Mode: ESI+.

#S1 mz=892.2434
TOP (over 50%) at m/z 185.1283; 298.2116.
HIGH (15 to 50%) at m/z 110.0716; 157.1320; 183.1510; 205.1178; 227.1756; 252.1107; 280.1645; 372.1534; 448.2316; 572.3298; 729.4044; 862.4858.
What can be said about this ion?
Low-mass fragments fit 110.0716 C5H8N3+. Often a marker: 110.0716 (histidine immonium); isomers are possible. Formula: undetermined. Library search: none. RT 261 s.

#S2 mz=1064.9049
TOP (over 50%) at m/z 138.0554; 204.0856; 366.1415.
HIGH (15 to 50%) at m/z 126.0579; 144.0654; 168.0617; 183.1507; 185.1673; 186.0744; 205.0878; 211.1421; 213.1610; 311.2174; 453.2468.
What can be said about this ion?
Low-mass fragments fit 144.0654 C6H10NO3+, 138.0554 C7H8NO2+. Formula: undetermined. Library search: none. RT 267 s.

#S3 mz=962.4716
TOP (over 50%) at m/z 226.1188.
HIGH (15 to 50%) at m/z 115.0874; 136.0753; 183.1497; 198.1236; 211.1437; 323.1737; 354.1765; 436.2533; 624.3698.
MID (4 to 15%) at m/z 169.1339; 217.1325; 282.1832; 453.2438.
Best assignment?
Low-mass fragments fit 115.0874 C5H11N2O+. Formula: undetermined. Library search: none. RT 302 s.

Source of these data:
Sample origin: Homo sapiens
Acquired on: maXis
This injection: clinical group: healthy; material: breast milk; extract: methanol-water (4:1); method: positive ESI, C18 RP-UPLC, maXis Impact, 5 uL injection
